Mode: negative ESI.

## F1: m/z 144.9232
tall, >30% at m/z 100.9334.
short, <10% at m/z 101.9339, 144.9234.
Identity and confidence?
Reads as inorganic or metal-containing ion. This scan alone may not settle the call. Retention 4.3 min. Energy setting: 30.

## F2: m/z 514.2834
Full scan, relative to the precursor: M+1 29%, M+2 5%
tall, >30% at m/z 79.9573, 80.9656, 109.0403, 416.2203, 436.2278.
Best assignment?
Ion formula probably C26H44NO7S-. This scan alone may not settle the call. Retention 4.4 min. Energy setting: 30.
Candidates for C26H45NO7S [M-H]-, with the chance of each: CC(CCC(=O)NCCS(=O)(=O)O)C1CCC2C3(O)CCC4CC(O)CCC4(C)C3CC(O)C12C (0.18); CC1CC(O)CC2CC(O)C3C(CC(O)C4(C)C(C(C)CCC(=O)NCCS(=O)(=O)O)CCC34)C12 (0.03); something else (0.79)
Peaks: 436.2278 = C24H36O5S-•; 80.9656 = HO3S-

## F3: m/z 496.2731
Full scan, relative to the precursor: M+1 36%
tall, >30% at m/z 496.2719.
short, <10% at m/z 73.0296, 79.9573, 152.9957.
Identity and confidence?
Ion formula probably C26H42NO6S-. This ion alone may not settle the call. Retention 4.4 min. Energy setting: 30.
Peaks: 496.2719 = C26H42NO6S- precursor; 73.0296 = C3H5O2-

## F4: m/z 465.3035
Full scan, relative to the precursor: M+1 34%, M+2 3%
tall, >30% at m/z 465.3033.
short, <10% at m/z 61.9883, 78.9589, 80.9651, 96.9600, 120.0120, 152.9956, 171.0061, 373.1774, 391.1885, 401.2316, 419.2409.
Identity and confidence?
Ion formula probably C27H45O4S-. Retention 4.4 min. Energy setting: 30.

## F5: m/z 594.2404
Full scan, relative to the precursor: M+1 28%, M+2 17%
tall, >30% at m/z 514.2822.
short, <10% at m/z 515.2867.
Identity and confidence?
Ion formula probably C26H44NO10S2-. Retention 4.4 min. Energy setting: 30.
Peaks: 514.2822 = C26H44NO7S- loss of SO3

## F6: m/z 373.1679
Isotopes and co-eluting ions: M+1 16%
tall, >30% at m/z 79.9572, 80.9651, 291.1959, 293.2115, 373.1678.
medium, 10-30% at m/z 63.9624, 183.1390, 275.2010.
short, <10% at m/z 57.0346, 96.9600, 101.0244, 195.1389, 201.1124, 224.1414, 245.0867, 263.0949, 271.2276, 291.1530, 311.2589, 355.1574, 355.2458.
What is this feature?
Ion formula C18H29O6S-; adduct and structure open. This scan alone may not settle the call. Retention 4.4 min. Energy setting: 30.
Peaks: 373.1678 = C18H29O6S- precursor; 293.2115 = C18H29O3- loss of SO3; 291.1959 = C18H27O3- loss of H2O3S; 275.2010 = C18H27O2- loss of H2O4S; 263.0949 = C11H19O5S-; 183.1390 = C11H19O2-; 96.9600 = HO4S-; 80.9651 = HO3S-

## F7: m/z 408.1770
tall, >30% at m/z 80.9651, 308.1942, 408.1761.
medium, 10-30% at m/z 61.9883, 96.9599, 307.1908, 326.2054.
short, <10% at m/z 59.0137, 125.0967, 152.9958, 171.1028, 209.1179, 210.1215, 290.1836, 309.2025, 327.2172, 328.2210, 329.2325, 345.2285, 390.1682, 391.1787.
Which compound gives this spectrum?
Ion formula probably C18H31O8S-. What was isolated is the M+1 isotope of that ion. Retention 4.4 min. Energy setting: 30.

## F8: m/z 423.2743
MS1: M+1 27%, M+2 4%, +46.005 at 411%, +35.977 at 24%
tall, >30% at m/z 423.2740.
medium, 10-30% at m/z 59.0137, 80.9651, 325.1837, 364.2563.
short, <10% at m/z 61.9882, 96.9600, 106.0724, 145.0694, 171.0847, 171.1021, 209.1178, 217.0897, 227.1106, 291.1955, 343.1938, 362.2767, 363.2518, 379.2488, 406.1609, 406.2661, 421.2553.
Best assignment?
Ion formula C24H39O6-; adduct and structure open. This scan alone may not settle the call. Retention 4.4 min. Energy setting: 30.

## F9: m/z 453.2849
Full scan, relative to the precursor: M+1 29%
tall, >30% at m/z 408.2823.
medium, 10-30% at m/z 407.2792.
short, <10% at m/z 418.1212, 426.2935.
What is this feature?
Ion formula C25H41O7-; adduct and structure open. Some main peaks are unassigned, so the spectrum may be mixed. Retention 4.4 min. Energy setting: 30.

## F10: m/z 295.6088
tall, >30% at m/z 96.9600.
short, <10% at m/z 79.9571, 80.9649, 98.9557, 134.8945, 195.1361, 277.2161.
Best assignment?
Reads as inorganic or metal-containing ion. Retention 4.4 min. Energy setting: 30.

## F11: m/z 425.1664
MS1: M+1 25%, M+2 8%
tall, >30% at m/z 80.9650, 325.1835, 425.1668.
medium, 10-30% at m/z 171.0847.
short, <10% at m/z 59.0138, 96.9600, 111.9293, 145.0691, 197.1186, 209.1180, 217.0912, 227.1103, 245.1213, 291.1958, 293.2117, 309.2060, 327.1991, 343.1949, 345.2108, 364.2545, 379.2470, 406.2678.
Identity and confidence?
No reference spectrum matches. Formula candidates: C18H33O7S2- (76% of fragment height). By mass alone: 59.0138 C2H3O2-. Retention 4.4 min. Energy setting: 30.

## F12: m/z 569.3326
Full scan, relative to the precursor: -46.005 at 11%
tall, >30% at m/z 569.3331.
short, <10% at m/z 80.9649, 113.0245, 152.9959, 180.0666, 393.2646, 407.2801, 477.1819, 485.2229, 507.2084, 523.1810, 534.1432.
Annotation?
Ion formula probably C30H49O10-. This scan alone may not settle the call. Retention 4.4 min. Energy setting: 30.

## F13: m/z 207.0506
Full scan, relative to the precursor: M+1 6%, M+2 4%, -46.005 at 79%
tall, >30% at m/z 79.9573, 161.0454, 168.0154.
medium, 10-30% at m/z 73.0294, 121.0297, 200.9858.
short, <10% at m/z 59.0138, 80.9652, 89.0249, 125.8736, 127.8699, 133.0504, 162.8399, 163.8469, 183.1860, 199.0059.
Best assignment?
Ion formula C7H11O7-; adduct and structure open. Some main peaks are unassigned, so the spectrum may be mixed. Retention 4.4 min. Energy setting: 30.

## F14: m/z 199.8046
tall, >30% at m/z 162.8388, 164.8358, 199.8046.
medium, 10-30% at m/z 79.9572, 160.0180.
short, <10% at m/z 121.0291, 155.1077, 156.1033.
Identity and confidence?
Reads as inorganic or metal-containing ion. Retention 4.4 min. Energy setting: 30.

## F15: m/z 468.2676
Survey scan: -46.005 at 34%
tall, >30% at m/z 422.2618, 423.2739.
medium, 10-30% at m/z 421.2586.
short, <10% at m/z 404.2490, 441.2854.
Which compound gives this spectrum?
Ion formula C25H39O8-; adduct and structure open. What was isolated is the M+1 isotope of that ion. Retention 4.4 min. Energy setting: 30.

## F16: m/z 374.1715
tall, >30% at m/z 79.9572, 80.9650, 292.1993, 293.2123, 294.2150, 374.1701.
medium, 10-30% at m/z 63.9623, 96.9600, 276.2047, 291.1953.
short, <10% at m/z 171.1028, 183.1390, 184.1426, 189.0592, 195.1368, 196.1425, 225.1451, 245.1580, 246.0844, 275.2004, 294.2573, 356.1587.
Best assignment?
Ion formula probably C18H29O6S-. What was isolated is the M+1 isotope of that ion. Retention 4.4 min. Energy setting: 30.

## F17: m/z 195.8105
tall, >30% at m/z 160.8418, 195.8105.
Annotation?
Reads as inorganic or metal-containing ion. This scan alone may not settle the call. Retention 4.4 min. Energy setting: 30.

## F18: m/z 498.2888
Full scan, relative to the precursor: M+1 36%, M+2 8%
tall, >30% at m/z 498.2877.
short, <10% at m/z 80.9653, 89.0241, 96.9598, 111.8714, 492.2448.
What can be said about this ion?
Ion formula probably C26H44NO6S-. This scan alone may not settle the call. Retention 4.4 min. Energy setting: 30.
Peaks: 498.2877 = C26H44NO6S- precursor; 96.9598 = HO4S-; 89.0241 = C3H5O3-; 80.9653 = HO3S-

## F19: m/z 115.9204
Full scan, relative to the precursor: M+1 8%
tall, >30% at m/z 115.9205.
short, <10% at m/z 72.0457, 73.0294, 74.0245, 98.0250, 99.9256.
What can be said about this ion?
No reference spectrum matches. No formula scored well. Retention 4.4 min. Energy setting: 30.

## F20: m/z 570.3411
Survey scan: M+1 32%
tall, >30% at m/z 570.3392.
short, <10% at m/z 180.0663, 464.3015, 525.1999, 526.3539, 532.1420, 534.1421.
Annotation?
[M-H]- of C33H49NO7; probably Tyr-CA, CC(CCC(=O)NC(Cc1ccc(O)cc1)C(=O)O)C1CCC2C3C(O)CC4CC(O)CCC4(C)C3CC(O)C12C or a near isomer. Likely class: Steroids and steroid derivatives. Retention 4.4 min. Energy setting: 30.
Candidates for C33H49NO7 [M-H]-, with the chance of each: Tyr-CA, CC(CCC(=O)NC(Cc1ccc(O)cc1)C(=O)O)C1CCC2C3C(O)CC4CC(O)CCC4(C)C3CC(O)C12C (0.10); Tyr-aMCA, CC(CCC(=O)NC(Cc1ccc(O)cc1)C(=O)O)C1CCC2C3C(O)C(O)C4CC(O)CCC4(C)C3CCC12C (in silico) (0.05); CC(CCC(=O)NC(Cc1ccc(O)cc1)C(=O)O)C1C(O)CC2C3C(O)CC4CC(O)CCC4(C)C3CCC21C (in silico) (0.03); something else (0.82)
Peaks: 570.3392 = C33H48NO7- precursor; 526.3539 = C32H48NO5- loss of CO2; 464.3015 = C26H42NO6-; 180.0663 = C9H10NO3-

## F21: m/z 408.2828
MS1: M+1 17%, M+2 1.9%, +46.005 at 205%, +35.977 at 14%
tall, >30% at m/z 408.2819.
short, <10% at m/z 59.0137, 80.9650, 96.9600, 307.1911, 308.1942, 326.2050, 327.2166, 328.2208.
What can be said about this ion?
Ion formula C24H39O5-; adduct and structure open. What was isolated is the M+1 isotope of that ion. Retention 4.4 min. Energy setting: 30.

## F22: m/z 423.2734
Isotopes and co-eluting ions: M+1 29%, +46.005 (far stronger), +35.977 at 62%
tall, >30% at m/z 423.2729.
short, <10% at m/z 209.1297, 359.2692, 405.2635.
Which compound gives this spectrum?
Ion formula probably C24H39O6-. This scan alone may not settle the call. Retention 4.4 min. Energy setting: 30.

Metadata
Species: Mus musculus
MS platform: Thermo Orbitrap Exploris 120
Treatment: sodium fluoride (gavage)
Time: 8 weeks
Strain: C57BL/6J
Extract: 80% methanol-water
Material: ileal contents
Dose: 24 mg/kg
Dataset: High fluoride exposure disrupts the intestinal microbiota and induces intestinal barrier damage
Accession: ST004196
